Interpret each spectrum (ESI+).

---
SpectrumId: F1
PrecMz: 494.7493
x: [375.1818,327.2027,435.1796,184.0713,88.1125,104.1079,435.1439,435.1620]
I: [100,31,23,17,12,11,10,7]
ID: Small ions: 104.1079 C5H14NO+, 88.1125 C5H14N+. Retention time: 98 s.

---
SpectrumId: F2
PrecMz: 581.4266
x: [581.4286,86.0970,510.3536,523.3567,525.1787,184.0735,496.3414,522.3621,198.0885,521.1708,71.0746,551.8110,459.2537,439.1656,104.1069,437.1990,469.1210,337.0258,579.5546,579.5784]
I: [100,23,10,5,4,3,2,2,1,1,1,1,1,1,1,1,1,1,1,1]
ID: Best ion formula, uncertain: C29H62N2O7P+. This scan alone may not settle the call. Retention time: 100 s.
Peaks:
581.4286 = C29H62N2O7P+ precursor
510.3536 = C25H53NO7P+ (loss of C4H9N)
496.3414 = C24H51NO7P+ (loss of C5H11N)
198.0885 = C6H17NO4P+
184.0735 = C5H15NO4P+
86.0970 = C5H12N+

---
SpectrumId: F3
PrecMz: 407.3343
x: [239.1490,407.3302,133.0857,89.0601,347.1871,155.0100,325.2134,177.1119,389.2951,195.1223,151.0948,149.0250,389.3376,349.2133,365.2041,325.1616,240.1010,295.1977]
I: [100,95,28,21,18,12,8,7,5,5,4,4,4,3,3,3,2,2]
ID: Small ions: 89.0601 C4H9O2+. Possible markers: 89.0601 (polyethylene glycol unit). Tentative formulas, best first: C22H47O6+ 0.13. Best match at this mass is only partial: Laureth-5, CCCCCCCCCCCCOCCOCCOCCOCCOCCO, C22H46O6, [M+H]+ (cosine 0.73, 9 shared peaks). Retention time: 104 s.

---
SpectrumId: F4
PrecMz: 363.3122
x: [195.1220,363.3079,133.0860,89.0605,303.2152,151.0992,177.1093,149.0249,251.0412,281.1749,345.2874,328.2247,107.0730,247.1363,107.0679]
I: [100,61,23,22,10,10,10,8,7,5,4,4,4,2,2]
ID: C20H43O5+; most likely C20H42O5 as [M+H]+. No structure assigned. Class: Organooxygen compounds. This scan alone may not settle the call. Retention time: 106 s.
Peaks:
363.3079 = C20H43O5+ precursor
195.1220 = C8H19O5+ (loss of C12H24)
Structure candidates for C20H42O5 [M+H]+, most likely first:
3,6,9,12-Tetraoxatetracosan-1-ol, CCCCCCCCCCCCOCCOCCOCCOCCO (41%)
none of these (59%)

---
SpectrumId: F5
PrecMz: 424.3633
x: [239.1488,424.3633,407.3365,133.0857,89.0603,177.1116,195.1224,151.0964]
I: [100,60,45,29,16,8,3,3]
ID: Likely Laureth-5, CCCCCCCCCCCCOCCOCCOCCOCCOCCO or a close isomer (C22H46O6, [M+NH4]+). Class: Organooxygen compounds. Retention time: 107 s.
Peaks:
424.3633 = C22H50NO6+ precursor
407.3365 = C22H47O6+ (loss of NH3)
239.1488 = C10H23O6+ (loss of C12H27N)
Structure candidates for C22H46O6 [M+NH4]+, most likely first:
Laureth-5, CCCCCCCCCCCCOCCOCCOCCOCCOCCO (78%)
CCCCCCCCCCC(C)OCCOCCOCCOCCOCCO (4%)
none of these (18%)

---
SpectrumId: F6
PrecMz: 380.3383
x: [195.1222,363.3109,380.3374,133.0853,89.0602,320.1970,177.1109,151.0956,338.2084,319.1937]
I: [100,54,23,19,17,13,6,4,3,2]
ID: Likely 3,6,9,12-Tetraoxatetracosan-1-ol, CCCCCCCCCCCCOCCOCCOCCOCCO or a close isomer (C20H42O5, [M+NH4]+). Class: Organooxygen compounds. Retention time: 109 s.
Peaks:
380.3374 = C20H46NO5+ precursor
363.3109 = C20H43O5+ (loss of NH3)
195.1222 = C8H19O5+ (loss of C12H27N)
Structure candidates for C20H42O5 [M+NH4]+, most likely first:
3,6,9,12-Tetraoxatetracosan-1-ol, CCCCCCCCCCCCOCCOCCOCCOCCO (79%)
2-[2-[2-[2-(3-methylundecoxy)ethoxy]ethoxy]ethoxy]ethanol, CCCCCCCCC(C)CCOCCOCCOCCOCCO (4%)
none of these (17%)

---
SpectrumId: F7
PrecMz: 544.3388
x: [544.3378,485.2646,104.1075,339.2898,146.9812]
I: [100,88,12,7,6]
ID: A weak lead: LPC 18:1, C26H52NO7P, [M+Na]+. Another ion of the same compound would help confirm this. Retention time: 115 s.
Peaks:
544.3378 = C26H52NNaO7P+ precursor
485.2646 = C23H43NaO7P+ (loss of C3H9N)
339.2898 = C21H39O3+
146.9812 = C2H5NaO4P+
104.1075 = C5H14NO+

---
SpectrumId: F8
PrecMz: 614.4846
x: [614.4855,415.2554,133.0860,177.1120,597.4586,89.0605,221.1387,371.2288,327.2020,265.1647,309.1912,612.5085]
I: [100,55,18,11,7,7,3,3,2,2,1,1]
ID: C31H68NO10+; most likely C31H64O10 as [M+NH4]+. No structure assigned. Retention time: 115 s.
Peaks:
614.4855 = C31H68NO10+ precursor
597.4586 = C31H65O10+ (loss of NH3)
415.2554 = C18H39O10+ (loss of C13H29N)
371.2288 = C16H35O9+
327.2020 = C14H31O8+
221.1387 = C10H21O5+
177.1120 = C8H17O4+
133.0860 = C6H13O3+
89.0605 = C4H9O2+
Structure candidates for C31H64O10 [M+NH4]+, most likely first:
CCCCCCCCCCCCCOCCOCCOCCOCCOCCOCCOCCOCCOCCO (5%)
CCCCCCCC(CCCCC)OCCOCCOCCOCCOCCOCCOCCOCCOCCO (5%)
CCCCCCCCCCCC(C)OCCOCCOCCOCCOCCOCCOCCOCCOCCO (in silico) (3%)
none of these (87%)

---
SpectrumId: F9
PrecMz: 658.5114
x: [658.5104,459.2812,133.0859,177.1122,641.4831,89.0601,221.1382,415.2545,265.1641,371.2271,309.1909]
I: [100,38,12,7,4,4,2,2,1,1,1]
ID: C33H72NO11+; most likely C33H68O11 as [M+NH4]+. No structure assigned. Retention time: 115 s.
Peaks:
658.5104 = C33H72NO11+ precursor
641.4831 = C33H69O11+ (loss of NH3)
459.2812 = C20H43O11+ (loss of C13H29N)
415.2545 = C18H39O10+
221.1382 = C10H21O5+
177.1122 = C8H17O4+
133.0859 = C6H13O3+
89.0601 = C4H9O2+
Structure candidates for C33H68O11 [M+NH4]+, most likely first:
CCCCCCCCCCCC(C)OCCOCCOCCOCCOCCOCCOCCOCCOCCOCCO (28%)
C13-Alcohol-10-ethoxylate, CCCCCCCCCCCCCOCCOCCOCCOCCOCCOCCOCCOCCOCCOCCO (10%)
none of these (62%)

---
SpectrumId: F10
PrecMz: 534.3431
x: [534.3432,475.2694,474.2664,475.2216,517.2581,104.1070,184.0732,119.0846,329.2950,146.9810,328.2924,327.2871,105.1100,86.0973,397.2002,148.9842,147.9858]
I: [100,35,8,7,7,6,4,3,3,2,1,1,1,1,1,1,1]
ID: Neutral losses: C3H9N to 475.2694. Small ions: 104.1070 C5H14NO+. Possible markers: 104.1070 (choline). Retention time: 117 s.

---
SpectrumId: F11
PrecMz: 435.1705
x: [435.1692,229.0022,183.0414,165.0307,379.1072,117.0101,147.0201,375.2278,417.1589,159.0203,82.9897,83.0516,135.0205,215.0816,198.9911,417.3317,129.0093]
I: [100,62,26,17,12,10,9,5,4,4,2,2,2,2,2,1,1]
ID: C19H33O7P2+; most likely C19H32O7P2 as [M+H]+. No structure assigned. Retention time: 120 s.
Peaks:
435.1692 = C19H33O7P2+ precursor
417.1589 = C19H31O6P2+ (loss of H2O)
379.1072 = C15H25O7P2+ (loss of C4H8)
229.0022 = C5H11O6P2+
165.0307 = C5H10O4P+
159.0203 = C6H8O3P+
147.0201 = C5H8O3P+
Structure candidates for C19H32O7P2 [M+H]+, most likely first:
CC(C)(C)c1ccc(OP2OCC(CO)(COP(O)O)CO2)c(C(C)(C)C)c1 (in silico) (18%)
none of these (82%)

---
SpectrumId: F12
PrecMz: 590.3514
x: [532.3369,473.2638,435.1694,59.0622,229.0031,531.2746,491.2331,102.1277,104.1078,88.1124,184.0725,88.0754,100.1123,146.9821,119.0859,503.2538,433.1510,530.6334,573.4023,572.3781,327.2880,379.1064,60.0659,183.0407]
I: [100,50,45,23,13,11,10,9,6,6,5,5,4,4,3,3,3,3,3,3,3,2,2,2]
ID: Neutral losses: C3H9N to 531.2746. Small ions: 104.1078 C5H14NO+, 102.1277 C6H16N+, 88.1124 C5H14N+. Retention time: 121 s.

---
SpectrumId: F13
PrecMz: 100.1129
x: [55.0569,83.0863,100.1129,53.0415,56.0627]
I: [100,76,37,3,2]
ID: Ion formula C6H14N+; adduct and structure open. Retention time: 121 s.

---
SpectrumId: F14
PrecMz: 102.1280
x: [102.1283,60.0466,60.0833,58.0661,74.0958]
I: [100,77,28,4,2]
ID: Best ion formula, uncertain: C6H16N+. Retention time: 122 s.

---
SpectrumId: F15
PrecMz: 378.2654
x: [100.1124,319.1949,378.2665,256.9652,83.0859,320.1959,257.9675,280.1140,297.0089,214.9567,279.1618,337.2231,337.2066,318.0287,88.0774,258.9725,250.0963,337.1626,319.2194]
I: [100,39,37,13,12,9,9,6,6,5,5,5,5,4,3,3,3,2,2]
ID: C22H36NO4+; most likely C22H35NO4 as [M+H]+. No structure assigned. Class: Benzene and substituted derivatives. Retention time: 122 s.
Peaks:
378.2665 = C22H36NO4+ precursor
100.1124 = C6H14N+
83.0859 = C6H11+
Structure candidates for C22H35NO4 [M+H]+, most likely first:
CCCCCCCCOC(=O)c1ccccc1C(=O)OCCN(CC)CC (16%)
none of these (84%)

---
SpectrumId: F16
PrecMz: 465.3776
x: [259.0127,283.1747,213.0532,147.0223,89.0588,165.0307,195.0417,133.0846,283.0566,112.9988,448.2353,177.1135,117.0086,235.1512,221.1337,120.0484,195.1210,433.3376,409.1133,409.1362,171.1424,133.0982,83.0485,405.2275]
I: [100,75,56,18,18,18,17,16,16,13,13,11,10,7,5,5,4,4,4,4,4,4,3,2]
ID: Best ion formula, uncertain: C25H53O7+. Another ion of the same compound would help confirm this. Retention time: 122 s.

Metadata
Run type: pooled QC
Title: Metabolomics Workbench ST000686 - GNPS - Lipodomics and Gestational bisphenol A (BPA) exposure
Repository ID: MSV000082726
